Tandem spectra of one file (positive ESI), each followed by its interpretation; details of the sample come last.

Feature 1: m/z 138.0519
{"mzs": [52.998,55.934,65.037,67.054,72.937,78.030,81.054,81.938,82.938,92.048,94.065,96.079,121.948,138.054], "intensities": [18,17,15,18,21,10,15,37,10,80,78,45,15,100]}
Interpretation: Ion formula C7H8NO2+; adduct and structure open. Eluted at 0.1 min.

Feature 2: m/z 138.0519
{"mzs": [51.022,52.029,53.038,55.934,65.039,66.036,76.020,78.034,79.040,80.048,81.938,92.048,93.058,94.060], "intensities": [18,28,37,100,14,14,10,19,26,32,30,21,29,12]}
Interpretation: Small ions: 65.039 C5H5+. Eluted at 0.1 min.

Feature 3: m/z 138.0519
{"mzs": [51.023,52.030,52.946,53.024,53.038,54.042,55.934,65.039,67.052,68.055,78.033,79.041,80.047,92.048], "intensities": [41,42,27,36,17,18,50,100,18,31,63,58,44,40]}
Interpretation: Losses from the precursor: CH2O2 to 92.048. Eluted at 0.1 min.

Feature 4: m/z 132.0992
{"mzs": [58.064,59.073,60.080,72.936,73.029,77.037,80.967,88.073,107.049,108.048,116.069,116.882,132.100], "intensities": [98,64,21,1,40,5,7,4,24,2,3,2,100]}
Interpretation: Small ions: 60.080 C3H10N+, 58.064 C3H8N+. Eluted at 0.1 min.

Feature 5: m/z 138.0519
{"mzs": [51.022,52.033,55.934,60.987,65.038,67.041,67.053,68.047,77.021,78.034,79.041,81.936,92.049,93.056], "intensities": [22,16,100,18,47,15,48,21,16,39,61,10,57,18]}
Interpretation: Tentative composition C5H9NNaO2+. This scan alone may not settle the call. Estimated probability 0.69. Eluted at 0.1 min.
Peak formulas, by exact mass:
  78.034 = C5H4N+ (H5NaO2 lost)
  68.047 = C2H7NNa+ (C3H2O2 lost)
  65.038 = C5H5+ (H4NNaO2 lost)

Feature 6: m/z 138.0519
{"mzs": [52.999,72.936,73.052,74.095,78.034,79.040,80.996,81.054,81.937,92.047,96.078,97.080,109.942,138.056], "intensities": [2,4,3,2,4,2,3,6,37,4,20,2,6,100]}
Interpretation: Tentative composition C7H8NO2+. Eluted at 0.2 min.

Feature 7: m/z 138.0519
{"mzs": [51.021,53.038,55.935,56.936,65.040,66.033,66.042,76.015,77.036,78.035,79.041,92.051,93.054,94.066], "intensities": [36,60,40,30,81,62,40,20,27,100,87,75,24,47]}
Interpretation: Tentative composition C5H9NNaO2+. This scan alone may not settle the call. Estimated probability 0.69. Eluted at 0.2 min.
Peak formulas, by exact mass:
  78.035 = C5H4N+ (H5NaO2 lost)
  76.015 = C3H3NNa+ (C2H6O2 lost)
  65.040 = C5H5+ (H4NNaO2 lost)
  53.038 = C4H5+ (CH4NNaO2 lost)

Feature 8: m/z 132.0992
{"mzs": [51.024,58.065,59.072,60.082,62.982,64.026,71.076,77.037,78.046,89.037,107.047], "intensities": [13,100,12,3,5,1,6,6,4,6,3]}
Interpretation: Small ions: 58.065 C3H8N+. Eluted at 0.2 min.

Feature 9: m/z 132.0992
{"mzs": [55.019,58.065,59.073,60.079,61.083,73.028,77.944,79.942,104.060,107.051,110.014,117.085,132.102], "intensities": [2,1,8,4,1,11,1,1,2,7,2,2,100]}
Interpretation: Likely formula C6H13NO2 ([M+H]+, ion C6H14NO2+). Estimated probability 0.82. Eluted at 0.2 min.
Peak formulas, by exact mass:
  132.102 = C6H14NO2+ (precursor)
  73.028 = C3H5O2+ (C3H9N lost)
  58.065 = C3H8N+ (C3H6O2 lost)
  55.019 = C3H3O+ (C3H11NO lost)

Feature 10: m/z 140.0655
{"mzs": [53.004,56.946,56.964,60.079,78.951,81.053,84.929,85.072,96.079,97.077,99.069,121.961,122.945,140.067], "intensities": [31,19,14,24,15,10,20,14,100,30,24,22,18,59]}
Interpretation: Small ions: 60.079 C3H10N+. Eluted at 0.2 min.

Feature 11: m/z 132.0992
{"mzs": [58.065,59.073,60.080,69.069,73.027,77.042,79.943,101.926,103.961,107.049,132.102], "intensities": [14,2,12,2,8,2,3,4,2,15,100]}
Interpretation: Likely formula C6H13NO2 ([M+H]+, ion C6H14NO2+). Estimated probability 0.86. Eluted at 0.3 min.
Peak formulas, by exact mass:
  132.102 = C6H14NO2+ (precursor)
  73.027 = C3H5O2+ (C3H9N lost)
  69.069 = C5H9+ (CH5NO2 lost)
  60.080 = C3H10N+ (C3H4O2 lost)
  58.065 = C3H8N+ (C3H6O2 lost)

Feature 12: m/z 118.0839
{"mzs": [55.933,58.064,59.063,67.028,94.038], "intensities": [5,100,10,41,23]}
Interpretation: Losses from the precursor: C2H4O2 to 58.064. Small ions: 58.064 C3H8N+. Eluted at 0.3 min.

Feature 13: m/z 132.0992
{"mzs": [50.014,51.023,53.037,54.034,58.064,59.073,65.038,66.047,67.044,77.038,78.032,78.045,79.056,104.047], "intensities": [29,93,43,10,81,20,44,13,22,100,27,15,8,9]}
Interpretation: Small ions: 58.064 C3H8N+. Eluted at 0.3 min.

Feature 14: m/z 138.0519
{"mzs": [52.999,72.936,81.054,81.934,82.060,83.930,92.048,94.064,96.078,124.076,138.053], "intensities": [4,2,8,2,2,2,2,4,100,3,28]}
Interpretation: Tentative composition C7H8NO2+. Some main peaks are unassigned, so the spectrum may be mixed. Eluted at 0.3 min.

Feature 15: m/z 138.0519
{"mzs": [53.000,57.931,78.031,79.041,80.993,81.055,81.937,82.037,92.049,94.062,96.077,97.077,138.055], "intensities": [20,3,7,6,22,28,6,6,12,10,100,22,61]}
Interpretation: Tentative composition C7H8NO2+. Some main peaks are unassigned, so the spectrum may be mixed. Eluted at 0.3 min.

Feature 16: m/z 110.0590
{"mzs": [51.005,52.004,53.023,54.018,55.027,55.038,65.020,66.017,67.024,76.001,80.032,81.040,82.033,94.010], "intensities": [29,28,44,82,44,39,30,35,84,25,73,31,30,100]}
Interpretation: Tentative composition C6H8NO+. This scan alone may not settle the call. Some main peaks are unassigned, so the spectrum may be mixed. Eluted at 0.4 min.

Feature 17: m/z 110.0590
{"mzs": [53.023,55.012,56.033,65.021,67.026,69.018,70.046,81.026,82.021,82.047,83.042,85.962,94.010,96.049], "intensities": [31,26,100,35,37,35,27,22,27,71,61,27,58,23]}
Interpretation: Tentative composition C6H8NO+. This scan alone may not settle the call. Eluted at 0.4 min.

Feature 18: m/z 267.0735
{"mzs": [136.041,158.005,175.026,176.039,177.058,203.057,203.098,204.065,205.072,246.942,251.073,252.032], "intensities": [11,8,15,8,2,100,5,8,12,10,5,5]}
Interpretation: Tentative composition C10H16N2NaO3S+. This scan alone may not settle the call. Estimated probability 0.61. Eluted at 0.4 min.
Peak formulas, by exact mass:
  176.039 = C6H10NO3S+ (C4H6NNa lost)
  136.041 = C4H10NO2S+
Structure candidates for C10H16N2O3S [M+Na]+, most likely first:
  Cyclo(L-Pro-OMet), C[S+]([O-])CCC1NC(=O)C2CCCN2C1=O 22%
  not listed 78%

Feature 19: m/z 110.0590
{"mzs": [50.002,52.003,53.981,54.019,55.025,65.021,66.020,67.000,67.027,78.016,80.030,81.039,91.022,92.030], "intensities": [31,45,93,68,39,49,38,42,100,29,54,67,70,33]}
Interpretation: Ion formula C6H8NO+; adduct and structure open. This scan alone may not settle the call. Some main peaks are unassigned, so the spectrum may be mixed. Eluted at 0.4 min.

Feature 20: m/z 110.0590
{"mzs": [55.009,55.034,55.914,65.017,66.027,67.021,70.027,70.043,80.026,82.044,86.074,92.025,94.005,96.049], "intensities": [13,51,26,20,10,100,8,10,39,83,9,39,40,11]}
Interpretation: Ion formula C6H8NO+; adduct and structure open. This scan alone may not settle the call. Eluted at 0.4 min.

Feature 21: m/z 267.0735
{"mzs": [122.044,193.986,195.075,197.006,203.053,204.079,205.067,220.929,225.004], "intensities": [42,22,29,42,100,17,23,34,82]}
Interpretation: Tentative composition C10H16N2NaO3S+. This scan alone may not settle the call. Eluted at 0.4 min.

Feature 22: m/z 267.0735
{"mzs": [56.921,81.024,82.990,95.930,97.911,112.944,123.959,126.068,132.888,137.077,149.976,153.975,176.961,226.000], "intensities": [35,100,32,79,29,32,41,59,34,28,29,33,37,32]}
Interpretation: Tentative composition C10H16N2NaO3S+. This scan alone may not settle the call. Some main peaks are unassigned, so the spectrum may be mixed. Eluted at 0.4 min.

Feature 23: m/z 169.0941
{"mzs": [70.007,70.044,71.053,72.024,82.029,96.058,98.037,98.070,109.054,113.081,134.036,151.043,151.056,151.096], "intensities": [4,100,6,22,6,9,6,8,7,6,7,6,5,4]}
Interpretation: Tentative composition C6H14N2NaO2+. Another ion of the same compound would help confirm this. Some main peaks are unassigned, so the spectrum may be mixed. Eluted at 0.5 min.

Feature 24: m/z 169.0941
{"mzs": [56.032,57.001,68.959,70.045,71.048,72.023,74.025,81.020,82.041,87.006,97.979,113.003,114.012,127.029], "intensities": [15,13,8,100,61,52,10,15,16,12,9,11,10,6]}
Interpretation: Small ions: 74.025 C2H4NO2+. Eluted at 0.5 min.

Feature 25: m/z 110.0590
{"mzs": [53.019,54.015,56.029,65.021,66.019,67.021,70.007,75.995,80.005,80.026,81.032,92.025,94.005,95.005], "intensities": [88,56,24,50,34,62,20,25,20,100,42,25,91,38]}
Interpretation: Ion formula C6H8NO+; adduct and structure open. This scan alone may not settle the call. Some main peaks are unassigned, so the spectrum may be mixed. Eluted at 0.5 min.

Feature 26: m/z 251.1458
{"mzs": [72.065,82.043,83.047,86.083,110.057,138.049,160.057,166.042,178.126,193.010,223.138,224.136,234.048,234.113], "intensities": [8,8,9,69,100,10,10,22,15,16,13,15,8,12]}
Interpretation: Losses from the precursor: HCN to 224.136. Eluted at 0.5 min.

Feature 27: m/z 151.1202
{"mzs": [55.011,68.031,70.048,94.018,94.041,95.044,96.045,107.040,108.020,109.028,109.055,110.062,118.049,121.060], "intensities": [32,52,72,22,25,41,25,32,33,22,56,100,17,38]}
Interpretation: No annotation. Eluted at 0.6 min.

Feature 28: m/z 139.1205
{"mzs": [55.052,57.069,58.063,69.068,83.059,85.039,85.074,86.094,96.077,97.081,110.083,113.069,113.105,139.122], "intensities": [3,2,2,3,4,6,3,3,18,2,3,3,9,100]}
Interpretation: Small ions: 69.068 C5H9+, 57.069 C4H9+. Eluted at 0.6 min.

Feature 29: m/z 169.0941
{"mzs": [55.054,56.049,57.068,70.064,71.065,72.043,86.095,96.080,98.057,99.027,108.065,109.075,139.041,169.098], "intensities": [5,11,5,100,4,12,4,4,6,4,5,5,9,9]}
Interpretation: Small ions: 72.043 C3H6NO+, 70.064 C4H8N+, 56.049 C3H6N+. Eluted at 0.6 min.

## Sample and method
Organism or sample type: Antarctic bacteria
Acquired on: Agilent QTOF
Treatment: untreated control
Medium: YES
Dataset: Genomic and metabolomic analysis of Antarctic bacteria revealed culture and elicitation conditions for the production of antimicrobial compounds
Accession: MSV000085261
